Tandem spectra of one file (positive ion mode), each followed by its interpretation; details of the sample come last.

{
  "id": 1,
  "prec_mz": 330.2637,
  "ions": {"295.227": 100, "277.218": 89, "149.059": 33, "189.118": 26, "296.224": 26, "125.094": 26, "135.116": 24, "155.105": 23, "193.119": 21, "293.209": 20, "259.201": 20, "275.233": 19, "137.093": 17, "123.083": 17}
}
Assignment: Mass differences fit H2O + NH3 to 295.227. Ion formula probably C18H36NO4+. Some main peaks are unassigned, so the spectrum may be mixed. Elutes at 325 s.

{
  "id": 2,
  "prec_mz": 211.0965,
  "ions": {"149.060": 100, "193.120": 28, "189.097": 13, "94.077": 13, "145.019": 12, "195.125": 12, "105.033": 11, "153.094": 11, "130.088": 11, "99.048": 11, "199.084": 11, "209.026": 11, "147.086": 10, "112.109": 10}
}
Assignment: Ion formula probably C11H15O4+. Some main peaks are unassigned, so the spectrum may be mixed. Elutes at 315 s.

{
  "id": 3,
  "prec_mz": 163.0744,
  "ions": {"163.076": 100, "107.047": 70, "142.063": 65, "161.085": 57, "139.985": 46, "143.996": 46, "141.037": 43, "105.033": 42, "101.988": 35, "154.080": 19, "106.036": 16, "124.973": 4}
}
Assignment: Ion formula C10H11O2+; adduct and structure open. A better scan would help confirm this. Some main peaks are unassigned, so the spectrum may be mixed. Elutes at 309 s.

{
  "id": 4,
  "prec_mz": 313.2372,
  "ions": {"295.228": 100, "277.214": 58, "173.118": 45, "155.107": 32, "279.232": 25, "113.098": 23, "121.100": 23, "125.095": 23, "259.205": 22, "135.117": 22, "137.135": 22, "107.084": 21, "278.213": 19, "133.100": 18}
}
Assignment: Mass differences fit H2O to 295.228, 2 H2O to 277.214, 3 H2O to 259.205. Main product ions: 295.228 C18H31O3+, 277.214 C18H29O2+. Ion formula C18H33O4+; adduct and structure open. Elutes at 320 s.

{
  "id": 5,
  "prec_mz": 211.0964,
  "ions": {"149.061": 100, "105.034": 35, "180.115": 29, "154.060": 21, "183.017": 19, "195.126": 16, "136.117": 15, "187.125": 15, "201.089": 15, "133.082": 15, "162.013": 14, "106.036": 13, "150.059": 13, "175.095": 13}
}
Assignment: Likely formula C11H14O4 ([M+H]+, ion C11H15O4+). Some main peaks are unassigned, so the spectrum may be mixed. Elutes at 312 s.

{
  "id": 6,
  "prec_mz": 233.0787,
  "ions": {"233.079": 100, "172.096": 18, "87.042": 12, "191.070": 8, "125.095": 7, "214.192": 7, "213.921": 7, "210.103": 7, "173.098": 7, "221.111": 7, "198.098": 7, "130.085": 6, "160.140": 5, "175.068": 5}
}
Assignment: Ion formula probably C11H14NaO4+. This ion alone may not settle the call. Elutes at 339 s.

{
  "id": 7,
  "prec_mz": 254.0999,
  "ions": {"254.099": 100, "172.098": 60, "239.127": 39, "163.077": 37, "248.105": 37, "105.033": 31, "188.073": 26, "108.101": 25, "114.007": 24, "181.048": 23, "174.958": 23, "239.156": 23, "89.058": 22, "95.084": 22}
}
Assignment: Ion formula probably C10H17NNaO5+. A better scan would help confirm this. Some main peaks are unassigned, so the spectrum may be mixed. Elutes at 310 s.

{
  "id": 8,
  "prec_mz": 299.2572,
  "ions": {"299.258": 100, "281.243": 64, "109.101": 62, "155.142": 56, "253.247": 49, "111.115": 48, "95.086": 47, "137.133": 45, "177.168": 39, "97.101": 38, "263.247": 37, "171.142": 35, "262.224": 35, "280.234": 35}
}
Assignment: Assigned ions: 155.142 C10H19O+, 137.133 C10H17+, 109.101 C8H13+, 97.101 C7H13+, 95.086 C7H11+. Ion formula probably C18H35O3+. Some main peaks are unassigned, so the spectrum may be mixed. Elutes at 340 s.

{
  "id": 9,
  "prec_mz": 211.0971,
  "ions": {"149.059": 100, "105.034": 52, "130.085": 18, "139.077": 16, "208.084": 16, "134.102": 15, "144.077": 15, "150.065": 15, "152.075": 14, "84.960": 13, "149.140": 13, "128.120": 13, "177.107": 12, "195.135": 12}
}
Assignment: Main product ions: 149.059 C9H9O2+, 105.034 C7H5O+. Likely formula C11H14O4 ([M+H]+, ion C11H15O4+). Some main peaks are unassigned, so the spectrum may be mixed. Elutes at 316 s.

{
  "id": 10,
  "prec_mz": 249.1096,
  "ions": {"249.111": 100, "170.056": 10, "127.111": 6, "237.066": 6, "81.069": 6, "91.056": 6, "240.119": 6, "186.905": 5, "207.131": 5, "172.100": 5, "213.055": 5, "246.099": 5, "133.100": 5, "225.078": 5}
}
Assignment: Ion formula probably C12H18NaO4+. A better scan would help confirm this. Elutes at 311 s.

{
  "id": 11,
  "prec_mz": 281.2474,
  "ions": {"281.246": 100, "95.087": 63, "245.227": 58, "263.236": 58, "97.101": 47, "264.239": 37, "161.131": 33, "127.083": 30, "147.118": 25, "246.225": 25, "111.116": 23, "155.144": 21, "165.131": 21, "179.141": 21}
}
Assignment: Mass differences fit H2O to 263.236, 2 H2O to 245.227. Ion formula C18H33O2+; adduct and structure open. Elutes at 334 s.

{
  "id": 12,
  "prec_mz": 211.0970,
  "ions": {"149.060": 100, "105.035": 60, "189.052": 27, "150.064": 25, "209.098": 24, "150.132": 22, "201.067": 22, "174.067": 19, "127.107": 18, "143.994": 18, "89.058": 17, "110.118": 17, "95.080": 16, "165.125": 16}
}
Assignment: Fragment formulas: 149.060 C9H9O2+, 105.035 C7H5O+. Likely formula C11H14O4 ([M+H]+, ion C11H15O4+). Some main peaks are unassigned, so the spectrum may be mixed. Elutes at 329 s.

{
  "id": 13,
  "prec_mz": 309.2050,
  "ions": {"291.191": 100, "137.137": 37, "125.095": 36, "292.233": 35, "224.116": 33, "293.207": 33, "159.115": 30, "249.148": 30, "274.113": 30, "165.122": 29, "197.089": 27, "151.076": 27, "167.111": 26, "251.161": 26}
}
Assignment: Ion formula probably C18H29O4+. A better scan would help confirm this. Some main peaks are unassigned, so the spectrum may be mixed. Elutes at 322 s.

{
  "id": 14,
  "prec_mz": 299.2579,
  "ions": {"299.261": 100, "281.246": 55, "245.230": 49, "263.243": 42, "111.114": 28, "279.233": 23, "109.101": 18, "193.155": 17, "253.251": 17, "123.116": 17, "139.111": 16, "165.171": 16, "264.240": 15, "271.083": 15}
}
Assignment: Mass differences fit H2O to 281.246, CH2O2 to 253.251. Ion formula probably C18H35O3+. Elutes at 341 s.

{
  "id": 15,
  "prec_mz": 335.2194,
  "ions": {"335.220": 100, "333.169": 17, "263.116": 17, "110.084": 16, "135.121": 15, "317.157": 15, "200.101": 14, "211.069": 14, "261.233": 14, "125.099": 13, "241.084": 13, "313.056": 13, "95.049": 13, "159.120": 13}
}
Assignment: Ion formula C18H32NaO4+; adduct and structure open. This ion alone may not settle the call. Some main peaks are unassigned, so the spectrum may be mixed. Elutes at 309 s.

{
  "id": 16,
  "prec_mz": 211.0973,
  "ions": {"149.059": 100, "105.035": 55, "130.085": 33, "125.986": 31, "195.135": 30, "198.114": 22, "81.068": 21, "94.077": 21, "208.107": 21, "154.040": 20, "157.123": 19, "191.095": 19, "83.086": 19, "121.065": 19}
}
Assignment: Ion formula probably C11H15O4+. Some main peaks are unassigned, so the spectrum may be mixed. Elutes at 325 s.

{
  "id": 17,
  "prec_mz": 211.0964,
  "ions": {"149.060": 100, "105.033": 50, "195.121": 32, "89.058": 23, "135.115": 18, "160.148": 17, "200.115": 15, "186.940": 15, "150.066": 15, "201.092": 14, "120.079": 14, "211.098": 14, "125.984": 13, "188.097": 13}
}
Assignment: Ion formula probably C11H15O4+. Some main peaks are unassigned, so the spectrum may be mixed. Elutes at 310 s.

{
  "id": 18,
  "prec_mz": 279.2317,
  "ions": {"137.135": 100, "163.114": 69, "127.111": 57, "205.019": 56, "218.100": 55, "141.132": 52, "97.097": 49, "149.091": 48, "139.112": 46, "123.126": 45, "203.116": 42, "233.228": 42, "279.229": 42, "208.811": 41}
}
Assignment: Ion formula probably C18H31O2+. Some main peaks are unassigned, so the spectrum may be mixed. Elutes at 329 s.

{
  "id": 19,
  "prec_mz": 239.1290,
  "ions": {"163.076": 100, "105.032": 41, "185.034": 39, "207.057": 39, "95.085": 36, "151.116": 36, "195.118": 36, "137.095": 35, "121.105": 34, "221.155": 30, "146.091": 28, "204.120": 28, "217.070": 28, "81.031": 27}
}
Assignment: Ion formula probably C13H19O4+. A better scan would help confirm this. Some main peaks are unassigned, so the spectrum may be mixed. Elutes at 339 s.

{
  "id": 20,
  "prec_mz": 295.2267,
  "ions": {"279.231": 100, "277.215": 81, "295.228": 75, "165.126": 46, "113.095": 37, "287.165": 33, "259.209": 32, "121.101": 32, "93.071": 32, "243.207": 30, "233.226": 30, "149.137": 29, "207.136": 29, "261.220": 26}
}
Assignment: Mass differences fit H2O to 277.215. Main product ions: 277.215 C18H29O2+, 233.226 C17H29+, 207.136 C13H19O2+, 121.101 C9H13+, 113.095 C7H13O+, 93.071 C7H9+. Ion formula C18H31O3+; adduct and structure open. Elutes at 318 s.

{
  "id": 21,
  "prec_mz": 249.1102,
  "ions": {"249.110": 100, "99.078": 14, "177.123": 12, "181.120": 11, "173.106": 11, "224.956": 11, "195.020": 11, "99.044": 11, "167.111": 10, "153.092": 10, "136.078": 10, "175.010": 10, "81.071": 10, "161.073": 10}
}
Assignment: Ion formula probably C12H18NaO4+. A better scan would help confirm this. Elutes at 314 s.

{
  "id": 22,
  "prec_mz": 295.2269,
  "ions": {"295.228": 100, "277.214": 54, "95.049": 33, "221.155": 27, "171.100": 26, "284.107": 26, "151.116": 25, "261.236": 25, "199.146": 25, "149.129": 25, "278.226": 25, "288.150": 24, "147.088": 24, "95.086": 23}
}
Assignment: Ion formula C18H31O3+; adduct and structure open. Some main peaks are unassigned, so the spectrum may be mixed. Elutes at 337 s.

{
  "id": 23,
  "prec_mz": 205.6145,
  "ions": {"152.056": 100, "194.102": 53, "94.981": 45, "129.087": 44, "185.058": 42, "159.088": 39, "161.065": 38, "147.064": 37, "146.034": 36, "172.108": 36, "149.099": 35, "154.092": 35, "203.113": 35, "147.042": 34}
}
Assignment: Formula: undetermined. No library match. Elutes at 323 s.

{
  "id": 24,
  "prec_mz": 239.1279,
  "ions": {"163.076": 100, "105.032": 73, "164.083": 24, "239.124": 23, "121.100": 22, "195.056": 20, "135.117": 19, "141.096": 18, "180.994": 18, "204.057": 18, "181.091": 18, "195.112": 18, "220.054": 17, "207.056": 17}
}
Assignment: Ion formula probably C13H19O4+. Some main peaks are unassigned, so the spectrum may be mixed. Elutes at 338 s.

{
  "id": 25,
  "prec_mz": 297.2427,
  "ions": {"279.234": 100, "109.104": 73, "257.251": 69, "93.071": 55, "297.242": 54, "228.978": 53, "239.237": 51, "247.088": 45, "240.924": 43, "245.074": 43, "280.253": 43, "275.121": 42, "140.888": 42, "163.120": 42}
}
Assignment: Ion formula C18H33O3+; adduct and structure open. Some main peaks are unassigned, so the spectrum may be mixed. Elutes at 339 s.

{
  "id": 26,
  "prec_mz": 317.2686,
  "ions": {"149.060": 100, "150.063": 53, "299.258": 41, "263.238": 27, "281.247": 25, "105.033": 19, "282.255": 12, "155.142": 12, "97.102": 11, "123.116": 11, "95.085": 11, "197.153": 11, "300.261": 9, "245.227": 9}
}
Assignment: Mass differences fit H2O to 299.258, 2 H2O to 281.247, 3 H2O to 263.238. Likely formula C18H36O4 ([M+H]+, ion C18H37O4+). Elutes at 341 s.

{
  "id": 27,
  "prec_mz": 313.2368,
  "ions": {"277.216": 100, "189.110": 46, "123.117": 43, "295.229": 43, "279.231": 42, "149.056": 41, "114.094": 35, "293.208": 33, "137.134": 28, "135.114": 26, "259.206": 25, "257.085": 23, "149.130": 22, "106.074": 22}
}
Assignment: Mass differences fit 2 H2O to 277.216, 3 H2O to 259.206. Ion formula probably C18H33O4+. Elutes at 316 s.

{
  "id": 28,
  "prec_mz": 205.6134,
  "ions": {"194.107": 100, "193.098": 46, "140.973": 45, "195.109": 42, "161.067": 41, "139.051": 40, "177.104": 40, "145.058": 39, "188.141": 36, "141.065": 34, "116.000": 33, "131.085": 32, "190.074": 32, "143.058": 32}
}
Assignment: Formula: undetermined. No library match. Elutes at 325 s.

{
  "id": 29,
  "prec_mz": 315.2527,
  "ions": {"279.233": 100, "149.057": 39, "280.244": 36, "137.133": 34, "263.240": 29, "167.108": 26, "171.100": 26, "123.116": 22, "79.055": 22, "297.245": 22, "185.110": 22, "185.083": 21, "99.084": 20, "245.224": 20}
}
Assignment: Mass differences fit 2 H2O to 279.233. Likely formula C18H34O4 ([M+H]+, ion C18H35O4+). Some main peaks are unassigned, so the spectrum may be mixed. Elutes at 311 s.

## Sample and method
Organism: Homo sapiens
Acquired on: maXis (Bruker Daltonics maXis series)
Preparation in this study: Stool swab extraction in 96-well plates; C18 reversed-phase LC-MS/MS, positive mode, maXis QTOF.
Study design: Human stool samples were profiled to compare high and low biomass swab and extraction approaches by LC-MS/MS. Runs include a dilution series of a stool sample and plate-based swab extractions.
Material: human stool
Dataset: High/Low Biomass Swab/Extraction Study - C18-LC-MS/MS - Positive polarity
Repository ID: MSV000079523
